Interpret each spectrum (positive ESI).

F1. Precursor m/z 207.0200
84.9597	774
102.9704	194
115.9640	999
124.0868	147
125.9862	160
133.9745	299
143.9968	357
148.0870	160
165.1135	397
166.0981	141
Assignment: Reads as calcium adduct ion (CaC8H9NO3+). Confidence 0.66. Elutes at 4.7 min.

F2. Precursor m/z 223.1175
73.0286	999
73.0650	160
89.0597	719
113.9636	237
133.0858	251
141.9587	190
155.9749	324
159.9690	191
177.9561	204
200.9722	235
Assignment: [M+H]+ of C9H18O6; best candidate, uncertain: 2-[2-[2-(2-hydroxyethoxy)ethoxy]ethoxy]ethyl formate, O=COCCOCCOCCOCCO. Likely class: Carboxylic acids and derivatives. Confidence 0.50. Elutes at 4.6 min.
Peak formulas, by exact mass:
  73.0286 C3H5O2+ (C6H14O4 lost)
  73.0650 C4H9O+ (C5H10O5 lost)
  89.0597 C4H9O2+ (C5H10O4 lost)
Structure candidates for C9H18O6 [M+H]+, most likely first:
  2-[2-[2-(2-hydroxyethoxy)ethoxy]ethoxy]ethyl formate, O=COCCOCCOCCOCCO (0.50)
  not listed (0.50)

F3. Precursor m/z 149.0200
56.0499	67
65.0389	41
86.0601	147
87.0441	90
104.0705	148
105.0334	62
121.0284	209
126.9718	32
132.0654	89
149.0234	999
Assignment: By mass alone: 65.0389 C5H5+. Elutes at 4.7 min.

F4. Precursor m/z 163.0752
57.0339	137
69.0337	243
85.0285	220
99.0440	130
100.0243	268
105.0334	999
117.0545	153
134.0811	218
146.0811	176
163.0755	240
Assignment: C10H11O2+; most likely C10H10O2 as [M+H]+. No structure assigned. This scan alone may not settle the call. Confidence 0.77. Elutes at 4.4 min.
Peak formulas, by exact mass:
  57.0339 C3H5O+ (C7H6O lost)
  69.0337 C4H5O+ (C6H6O lost)
  85.0285 C4H5O2+ (C6H6 lost)
  99.0440 C5H7O2+ (C5H4 lost)
  105.0334 C7H5O+ (C3H6O lost)
  163.0755 C10H11O2+ (precursor)
Structure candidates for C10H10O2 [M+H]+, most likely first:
  Benzoylacetone, CC(=O)CC(=O)c1ccccc1 (0.22)
  Allyl benzoate, C=CCOC(=O)c1ccccc1 (0.15)
  1-(7-methoxycyclohepta-1,3,4,6-tetraen-1-yl)ethanone, COC1=CC=C=CC=C1C(C)=O (0.11)
  not listed (0.52)

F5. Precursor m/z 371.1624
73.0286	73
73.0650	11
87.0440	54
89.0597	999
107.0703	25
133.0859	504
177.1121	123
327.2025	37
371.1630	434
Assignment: Ion formula probably C25H23O3+. Possibly formed in the source. Confidence 0.87. Elutes at 4.7 min.
Peak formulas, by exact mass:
  73.0286 C3H5O2+
  87.0440 C4H7O2+
  371.1630 C25H23O3+ (precursor)

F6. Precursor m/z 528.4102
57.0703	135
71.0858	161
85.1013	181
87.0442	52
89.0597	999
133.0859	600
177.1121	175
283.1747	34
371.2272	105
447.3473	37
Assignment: [M+NH4]+ of C26H54O9; probably CCCCCCCCCCOCCOCCOCCOCCOCCOCCOCCOCCO or a near isomer. Likely class: Organooxygen compounds. Confidence 0.71. Elutes at 4.4 min.
Peak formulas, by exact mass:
  57.0703 C4H9+
  71.0858 C5H11+
  85.1013 C6H13+
  87.0442 C4H7O2+
  89.0597 C4H9O2+
  177.1121 C8H17O4+
  371.2272 C16H35O9+ (C10H23N lost)
Structure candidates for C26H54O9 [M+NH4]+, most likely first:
  CCCCCCCCCCOCCOCCOCCOCCOCCOCCOCCOCCO (0.71)
  not listed (0.29)

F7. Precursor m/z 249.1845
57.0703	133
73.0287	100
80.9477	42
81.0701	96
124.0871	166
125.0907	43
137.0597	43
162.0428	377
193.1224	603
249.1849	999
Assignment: [M+H]+ of C16H24O2; best candidate, uncertain: 3',5'-Bis(tert-butyl)-4'-hydroxyacetophenone, CC(=O)c1cc(C(C)(C)C)c(O)c(C(C)(C)C)c1. Confidence 0.68. Elutes at 4.4 min.
Peak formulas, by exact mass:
  57.0703 C4H9+ (C12H16O2 lost)
  73.0287 C3H5O2+ (C13H20 lost)
  81.0701 C6H9+ (C10H16O2 lost)
  137.0597 C8H9O2+ (C8H16 lost)
  193.1224 C12H17O2+ (C4H8 lost)
  249.1849 C16H25O2+ (precursor)
Structure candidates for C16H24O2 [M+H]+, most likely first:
  3',5'-Bis(tert-butyl)-4'-hydroxyacetophenone, CC(=O)c1cc(C(C)(C)C)c(O)c(C(C)(C)C)c1 (0.68)
  methyl 3,5-ditert-butylbenzoate, COC(=O)c1cc(C(C)(C)C)cc(C(C)(C)C)c1 (0.06)
  3,5-ditert-butyl-2-methoxybenzaldehyde, COc1c(C=O)cc(C(C)(C)C)cc1C(C)(C)C (0.04)
  not listed (0.22)

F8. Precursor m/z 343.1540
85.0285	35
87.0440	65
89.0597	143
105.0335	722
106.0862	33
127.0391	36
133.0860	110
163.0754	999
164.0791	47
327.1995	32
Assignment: [M+H]+ of C20H22O5; best candidate, uncertain: Di(propylene glycol) dibenzoate, CC(COCC(C)OC(=O)c1ccccc1)OC(=O)c1ccccc1. Likely class: Benzene and substituted derivatives. Confidence 0.59. Elutes at 4.5 min.
Peak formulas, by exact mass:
  87.0440 C4H7O2+
  105.0335 C7H5O+
  163.0754 C10H11O2+ (C10H12O3 lost)
Structure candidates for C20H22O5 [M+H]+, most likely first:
  Di(propylene glycol) dibenzoate, CC(COCC(C)OC(=O)c1ccccc1)OC(=O)c1ccccc1 (0.59)
  2-(2-benzoyloxypropoxy)propyl benzoate, CC(COC(=O)c1ccccc1)OCC(C)OC(=O)c1ccccc1 (0.11)
  3-(3-benzoyloxypropoxy)propyl benzoate, O=C(OCCCOCCCOC(=O)c1ccccc1)c1ccccc1 (0.10)
  2-(1-benzoyloxypropan-2-yloxy)propyl benzoate, CC(COC(=O)c1ccccc1)OC(C)COC(=O)c1ccccc1 (0.09)
  not listed (0.11)

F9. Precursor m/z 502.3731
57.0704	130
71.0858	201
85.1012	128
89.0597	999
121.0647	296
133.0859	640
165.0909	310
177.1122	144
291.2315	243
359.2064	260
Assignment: Tentatively CCCCCCCCCc1ccc(OCCOCCOCCOCCOCCOCCO)cc1 or a related isomer (C27H48O7, [M+NH4]+). Likely class: Benzene and substituted derivatives. Confidence 0.51. Elutes at 4.8 min.
Peak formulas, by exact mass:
  57.0704 C4H9+
  71.0858 C5H11+
  85.1012 C6H13+
  121.0647 C8H9O+
  165.0909 C10H13O2+
  359.2064 C18H31O7+ (C9H21N lost)
Structure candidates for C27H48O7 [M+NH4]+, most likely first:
  CCCCCCC(C)(C)c1ccc(OCCOCCOCCOCCOCCOCCO)cc1 (0.21)
  CCCCCCCCCc1ccc(OCCOCCOCCOCCOCCOCCO)cc1 (0.14)
  not listed (0.65)

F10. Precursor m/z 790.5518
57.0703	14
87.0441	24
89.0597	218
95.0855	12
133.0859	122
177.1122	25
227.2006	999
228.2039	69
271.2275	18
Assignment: [M+NH4]+ of C38H76O15; probably CCCCCCCCCCCC(=O)OCCOCCOCCOCCOCCOCCOCCOCCOCCOCCOCCOCCOCCO or a near isomer. Likely class: Fatty Acyls. Confidence 0.73. Elutes at 4.6 min.
Peak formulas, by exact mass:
  89.0597 C4H9O2+
  227.2006 C14H27O2+
Structure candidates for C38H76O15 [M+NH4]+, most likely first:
  CCCCCCCCCCCC(=O)OCCOCCOCCOCCOCCOCCOCCOCCOCCOCCOCCOCCOCCO (0.73)
  not listed (0.27)

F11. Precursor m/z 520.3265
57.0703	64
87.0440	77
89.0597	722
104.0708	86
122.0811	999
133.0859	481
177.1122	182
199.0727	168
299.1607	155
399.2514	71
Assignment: By mass alone: 122.0811 C4H12NO3+, 104.0708 C4H10NO2+, 89.0597 C4H9O2+, 87.0440 C4H7O2+, 57.0703 C4H9+. Ranked ion formulas (unconfirmed): C27H47NNaO7+ 0.09. Elutes at 4.6 min.

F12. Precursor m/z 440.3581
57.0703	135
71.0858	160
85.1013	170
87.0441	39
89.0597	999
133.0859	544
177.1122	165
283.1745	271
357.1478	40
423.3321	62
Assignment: Tentatively CCCCCCCCCCOCCOCCOCCOCCOCCOCCO or a related isomer (C22H46O7, [M+NH4]+). Likely class: Organooxygen compounds. Confidence 0.64. Elutes at 4.4 min.
Peak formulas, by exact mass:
  57.0703 C4H9+
  71.0858 C5H11+
  85.1013 C6H13+
  89.0597 C4H9O2+
  177.1122 C8H17O4+
  283.1745 C12H27O7+ (C10H23N lost)
  423.3321 C22H47O7+ (NH3 lost)
Structure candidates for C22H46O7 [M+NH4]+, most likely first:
  CCCCCCCCCCOCCOCCOCCOCCOCCOCCO (0.64)
  CC(C)CCCCCCCOCCOCCOCCOCCOCCOCCO (0.06)
  not listed (0.30)

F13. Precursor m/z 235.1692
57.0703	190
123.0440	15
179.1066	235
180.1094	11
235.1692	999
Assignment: [M+H]+ of C15H22O2, probably 3,5-Ditert-butyl-4-hydroxybenzaldehyde, CC(C)(C)c1cc(C=O)cc(C(C)(C)C)c1O. Confidence 0.88. Elutes at 4.4 min.
Peak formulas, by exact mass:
  57.0703 C4H9+ (piece *C(C)(C)C)
  123.0440 C7H7O2+ (C8H16 lost)
  179.1066 C11H15O2+ (piece *c1cc(C=O)cc(C(C)(C)C)c1O)
  235.1692 C15H23O2+ (precursor)
Structure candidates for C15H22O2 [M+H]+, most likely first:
  3,5-Ditert-butyl-4-hydroxybenzaldehyde, CC(C)(C)c1cc(C=O)cc(C(C)(C)C)c1O (0.88)
  3,5-Di-tert-butylsalicylaldehyde, CC(C)(C)c1cc(C=O)c(O)c(C(C)(C)C)c1 (0.06)
  not listed (0.06)

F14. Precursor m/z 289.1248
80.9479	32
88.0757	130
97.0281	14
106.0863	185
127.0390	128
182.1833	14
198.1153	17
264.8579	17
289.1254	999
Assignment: Ion formula probably C11H22NaO7+. This ion alone may not settle the call. Elutes at 4.5 min.

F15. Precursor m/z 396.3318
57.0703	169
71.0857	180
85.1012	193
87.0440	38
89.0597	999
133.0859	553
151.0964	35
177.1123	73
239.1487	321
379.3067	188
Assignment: Tentatively 2-[2-[2-[2-(2-decoxyethoxy)ethoxy]ethoxy]ethoxy]ethanol, CCCCCCCCCCOCCOCCOCCOCCOCCO or a related isomer (C20H42O6, [M+NH4]+). Likely class: Organooxygen compounds. Confidence 0.53. Elutes at 4.4 min.
Peak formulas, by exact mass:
  57.0703 C4H9+
  71.0857 C5H11+
  85.1012 C6H13+
  89.0597 C4H9O2+
  177.1123 C8H17O4+
  239.1487 C10H23O6+ (C10H23N lost)
  379.3067 C20H43O6+ (NH3 lost)
Structure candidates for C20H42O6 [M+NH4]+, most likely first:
  2-[2-[2-[2-(2-decoxyethoxy)ethoxy]ethoxy]ethoxy]ethanol, CCCCCCCCCCOCCOCCOCCOCCOCCO (0.53)
  CCCCC(C)CCCCOCCOCCOCCOCCOCCO (0.06)
  CCCCCCC(C)CCOCCOCCOCCOCCOCCO (0.05)
  CC(C)CCCCCCCOCCOCCOCCOCCOCCO (0.04)
  CCCCCC(C)CCCOCCOCCOCCOCCOCCO (0.04)
  not listed (0.28)

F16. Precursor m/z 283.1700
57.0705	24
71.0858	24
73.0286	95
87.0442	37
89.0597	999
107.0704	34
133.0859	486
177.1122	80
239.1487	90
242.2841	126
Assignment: By mass alone: 89.0597 C4H9O2+, 73.0286 C3H5O2+. Elutes at 4.6 min.

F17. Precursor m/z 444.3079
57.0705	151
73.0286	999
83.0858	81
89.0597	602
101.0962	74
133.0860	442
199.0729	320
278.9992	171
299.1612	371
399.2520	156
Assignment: C20H47NO7P+; most likely C20H43O7P as [M+NH4]+. No structure assigned. This scan alone may not settle the call. Confidence 0.79. Elutes at 4.6 min.
Peak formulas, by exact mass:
  57.0705 C4H9+
  73.0286 C3H5O2+
  83.0858 C6H11+
  89.0597 C4H9O2+
  101.0962 C6H13O+
  199.0729 C6H16O5P+
  299.1612 C12H28O6P+ (C8H19NO lost)
  399.2520 C18H40O7P+ (C2H7N lost)

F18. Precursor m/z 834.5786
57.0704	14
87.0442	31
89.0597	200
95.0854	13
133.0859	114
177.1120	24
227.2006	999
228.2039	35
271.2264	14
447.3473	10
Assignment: [M+NH4]+ of C40H80O16; probably CCCCCCCCCCCC(=O)OCCOCCOCCOCCOCCOCCOCCOCCOCCOCCOCCOCCOCCOCCO or a near isomer. Likely class: Fatty Acyls. Confidence 0.75. Elutes at 4.6 min.
Peak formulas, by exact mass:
  89.0597 C4H9O2+
  227.2006 C14H27O2+
Structure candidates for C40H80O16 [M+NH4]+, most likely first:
  CCCCCCCCCCCC(=O)OCCOCCOCCOCCOCCOCCOCCOCCOCCOCCOCCOCCOCCOCCO (0.75)
  not listed (0.25)

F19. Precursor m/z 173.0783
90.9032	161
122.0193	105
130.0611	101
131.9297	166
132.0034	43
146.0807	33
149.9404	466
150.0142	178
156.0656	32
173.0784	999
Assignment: Ion formula probably C6H14NaO4+. This scan alone may not settle the call. Elutes at 4.4 min.

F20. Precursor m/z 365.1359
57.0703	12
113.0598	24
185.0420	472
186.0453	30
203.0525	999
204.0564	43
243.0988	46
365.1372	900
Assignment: Ion formula probably C20H22NaO5+. This scan alone may not settle the call. Elutes at 4.5 min.

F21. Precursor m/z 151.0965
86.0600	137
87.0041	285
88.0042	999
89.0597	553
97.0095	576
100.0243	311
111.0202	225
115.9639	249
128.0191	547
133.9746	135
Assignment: Composition C6H15O4+; not identified further. Much of the strong signal is not assigned to this ion. Elutes at 4.4 min.

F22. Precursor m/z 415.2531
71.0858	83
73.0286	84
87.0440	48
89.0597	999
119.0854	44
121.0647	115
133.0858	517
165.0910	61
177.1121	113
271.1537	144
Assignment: [M+H]+ of C18H38O10; best candidate, uncertain: Nonaethylene glycol, OCCOCCOCCOCCOCCOCCOCCOCCOCCO. Likely class: Organooxygen compounds. Confidence 0.64. Elutes at 4.8 min.
Peak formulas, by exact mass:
  71.0858 C5H11+
  73.0286 C3H5O2+
  87.0440 C4H7O2+
  89.0597 C4H9O2+
  119.0854 C9H11+
  121.0647 C8H9O+
  165.0910 C10H13O2+
  177.1121 C8H17O4+
Structure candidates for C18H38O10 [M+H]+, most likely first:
  Nonaethylene glycol, OCCOCCOCCOCCOCCOCCOCCOCCOCCO (0.64)
  not listed (0.36)

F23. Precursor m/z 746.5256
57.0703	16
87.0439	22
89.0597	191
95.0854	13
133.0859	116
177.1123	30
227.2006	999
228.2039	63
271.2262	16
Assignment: [M+NH4]+ of C36H72O14; probably CCCCCCCCCCCC(=O)OCCOCCOCCOCCOCCOCCOCCOCCOCCOCCOCCOCCO or a near isomer. Likely class: Fatty Acyls. Confidence 0.71. Elutes at 4.6 min.
Peak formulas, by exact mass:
  89.0597 C4H9O2+
  227.2006 C14H27O2+
Structure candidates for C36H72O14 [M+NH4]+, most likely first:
  CCCCCCCCCCCC(=O)OCCOCCOCCOCCOCCOCCOCCOCCOCCOCCOCCOCCO (0.71)
  not listed (0.29)

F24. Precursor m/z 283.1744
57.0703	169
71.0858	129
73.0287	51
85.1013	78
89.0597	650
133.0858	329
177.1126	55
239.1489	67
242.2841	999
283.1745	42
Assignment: [M+H]+ of C12H26O7, probably Hexaethylene glycol, OCCOCCOCCOCCOCCOCCO. Likely class: Organooxygen compounds. Confidence 0.86. Elutes at 4.4 min.
Peak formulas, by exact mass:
  57.0703 C4H9+
  71.0858 C5H11+
  73.0287 C3H5O2+
  85.1013 C6H13+ (C6H14O7 lost)
  89.0597 C4H9O2+ (piece *CCOCCO)
  177.1126 C8H17O4+ (piece *CCOCCOCCOCCO)
  239.1489 C10H23O6+ (C2H4O lost)
  283.1745 C12H27O7+ (precursor)
Structure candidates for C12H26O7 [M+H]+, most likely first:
  Hexaethylene glycol, OCCOCCOCCOCCOCCOCCO (0.86)
  not listed (0.14)

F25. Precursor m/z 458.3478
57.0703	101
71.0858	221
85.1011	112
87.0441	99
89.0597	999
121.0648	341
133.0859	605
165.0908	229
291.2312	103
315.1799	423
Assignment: Tentatively CCCCCCCCCc1ccc(OCCOCCOCCOCCOCCO)cc1 or a related isomer (C25H44O6, [M+NH4]+). Likely class: Benzene and substituted derivatives. Confidence 0.51. Elutes at 4.8 min.
Peak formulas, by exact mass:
  57.0703 C4H9+
  71.0858 C5H11+
  85.1011 C6H13+
  87.0441 C4H7O2+
  121.0648 C8H9O+
  165.0908 C10H13O2+
  315.1799 C16H27O6+ (C9H21N lost)
Structure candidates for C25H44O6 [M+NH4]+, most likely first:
  CCCCCCC(C)(C)c1ccc(OCCOCCOCCOCCOCCO)cc1 (0.28)
  CCCCCCCCCc1ccc(OCCOCCOCCOCCOCCO)cc1 (0.14)
  not listed (0.58)

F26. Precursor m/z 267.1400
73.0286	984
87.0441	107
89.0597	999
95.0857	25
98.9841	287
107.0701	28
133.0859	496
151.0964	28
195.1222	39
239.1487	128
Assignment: By mass alone: 89.0597 C4H9O2+, 87.0441 C4H7O2+, 73.0286 C3H5O2+. Elutes at 4.4 min.

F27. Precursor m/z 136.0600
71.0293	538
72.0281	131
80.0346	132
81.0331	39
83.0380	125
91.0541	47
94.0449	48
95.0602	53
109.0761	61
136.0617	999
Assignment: No annotation. Elutes at 4.5 min.

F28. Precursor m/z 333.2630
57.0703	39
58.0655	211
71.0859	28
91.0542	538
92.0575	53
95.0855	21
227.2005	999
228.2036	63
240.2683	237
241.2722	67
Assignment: Ion formula probably C18H37O5+. Confidence 0.57. Elutes at 4.7 min.
Peak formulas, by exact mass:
  91.0542 C7H7+
  227.2005 C14H27O2+ (C4H10O3 lost)
Structure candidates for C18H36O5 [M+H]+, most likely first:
  2-[2-(2-hydroxyethoxy)ethoxy]ethyl dodecanoate, CCCCCCCCCCCC(=O)OCCOCCOCCO (0.46)
  not listed (0.54)

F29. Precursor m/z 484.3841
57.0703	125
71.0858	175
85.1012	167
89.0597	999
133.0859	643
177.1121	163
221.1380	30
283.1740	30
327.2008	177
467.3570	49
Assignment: Tentatively CCCCCCCCCCOCCOCCOCCOCCOCCOCCOCCO or a related isomer (C24H50O8, [M+NH4]+). Likely class: Organooxygen compounds. Confidence 0.68. Elutes at 4.4 min.
Peak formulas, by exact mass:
  57.0703 C4H9+
  71.0858 C5H11+
  85.1012 C6H13+
  89.0597 C4H9O2+
  177.1121 C8H17O4+
  327.2008 C14H31O8+ (C10H23N lost)
  467.3570 C24H51O8+ (NH3 lost)
Structure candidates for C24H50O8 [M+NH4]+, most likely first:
  CCCCCCCCCCOCCOCCOCCOCCOCCOCCOCCO (0.68)
  not listed (0.32)

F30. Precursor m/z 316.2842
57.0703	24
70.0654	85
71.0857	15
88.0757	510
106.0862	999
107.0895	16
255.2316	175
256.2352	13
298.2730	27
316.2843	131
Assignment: [M+H]+ of C18H37NO3; probably N,N-bis(2-hydroxyethyl)tetradecanamide, CCCCCCCCCCCCCC(=O)N(CCO)CCO or a near isomer. Likely class: Fatty Acyls. Confidence 0.73. Elutes at 4.4 min.
Peak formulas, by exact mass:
  70.0654 C4H8N+
  88.0757 C4H10NO+
  106.0862 C4H12NO2+
  255.2316 C16H31O2+ (C2H7NO lost)
  316.2843 C18H38NO3+ (precursor)
Structure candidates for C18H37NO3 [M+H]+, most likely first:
  N,N-bis(2-hydroxyethyl)tetradecanamide, CCCCCCCCCCCCCC(=O)N(CCO)CCO (0.73)
  not listed (0.27)

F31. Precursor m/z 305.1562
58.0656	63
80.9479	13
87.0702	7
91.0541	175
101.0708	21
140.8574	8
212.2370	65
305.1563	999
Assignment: [M+Na]+ of C12H26O7, probably Hexaethylene glycol, OCCOCCOCCOCCOCCOCCO. Likely class: Organooxygen compounds. This ion alone may not settle the call. Confidence 0.83. Elutes at 4.5 min.
Peak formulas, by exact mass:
  91.0541 C7H7+
  305.1563 C12H26NaO7+ (precursor)

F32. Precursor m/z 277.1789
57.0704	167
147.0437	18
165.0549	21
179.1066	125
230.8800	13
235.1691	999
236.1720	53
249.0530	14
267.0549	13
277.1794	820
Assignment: Tentatively (2,6-ditert-butyl-4-formylphenyl) acetate, CC(=O)Oc1c(C(C)(C)C)cc(C=O)cc1C(C)(C)C or a related isomer (C17H24O3, [M+H]+). Confidence 0.50. Elutes at 4.5 min.
Peak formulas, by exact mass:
  57.0704 C4H9+
  179.1066 C11H15O2+ (C6H10O lost)
  235.1691 C15H23O2+ (C2H2O lost)
  277.1794 C17H25O3+ (precursor)
Structure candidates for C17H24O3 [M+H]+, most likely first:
  (2,6-ditert-butyl-4-formylphenyl) acetate, CC(=O)Oc1c(C(C)(C)C)cc(C=O)cc1C(C)(C)C (0.27)
  (2,4-ditert-butyl-6-formylphenyl) acetate, CC(=O)Oc1c(C=O)cc(C(C)(C)C)cc1C(C)(C)C (0.05)
  (3,6-ditert-butyl-2-formylphenyl) acetate, CC(=O)Oc1c(C(C)(C)C)ccc(C(C)(C)C)c1C=O (0.03)
  CC(=O)OC=C1C=C(C(C)(C)C)C(=O)C(C(C)(C)C)=C1 (0.03)
  not listed (0.62)

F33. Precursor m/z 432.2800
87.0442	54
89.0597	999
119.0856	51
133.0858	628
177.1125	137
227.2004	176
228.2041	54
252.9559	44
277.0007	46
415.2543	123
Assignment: [M+NH4]+ of C18H38O10, probably Nonaethylene glycol, OCCOCCOCCOCCOCCOCCOCCOCCOCCO. Likely class: Organooxygen compounds. Confidence 0.86. Elutes at 4.6 min.
Peak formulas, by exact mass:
  87.0442 C4H7O2+
  89.0597 C4H9O2+ (piece *CCOCCO)
  119.0856 C9H11+
  177.1125 C8H17O4+ (piece *CCOCCOCCOCCO)
  227.2004 C14H27O2+
  415.2543 C18H39O10+ (NH3 lost)
Structure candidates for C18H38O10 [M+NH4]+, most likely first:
  Nonaethylene glycol, OCCOCCOCCOCCOCCOCCOCCOCCOCCO (0.86)
  not listed (0.14)

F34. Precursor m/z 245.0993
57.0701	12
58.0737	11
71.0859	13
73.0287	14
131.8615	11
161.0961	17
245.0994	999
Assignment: Composition C9H18NaO6+; not identified further. Likely class: Carboxylic acids and derivatives. This ion alone may not settle the call. Confidence 0.97. Elutes at 4.4 min.
Peak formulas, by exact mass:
  57.0701 C4H9+ (C5H9NaO6 lost)
  71.0859 C5H11+ (C4H7NaO6 lost)
  73.0287 C3H5O2+ (C6H13NaO4 lost)
  245.0994 C9H18NaO6+ (precursor)

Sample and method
Source given for the study: environmental samples
Mass spectrometer: Q Exactive
Preparation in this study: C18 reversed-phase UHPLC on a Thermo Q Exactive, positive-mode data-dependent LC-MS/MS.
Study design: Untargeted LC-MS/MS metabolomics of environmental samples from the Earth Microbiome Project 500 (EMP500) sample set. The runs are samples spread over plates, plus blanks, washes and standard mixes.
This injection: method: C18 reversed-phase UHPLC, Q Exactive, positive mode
Study: EMP 500 Metabolomics
Repository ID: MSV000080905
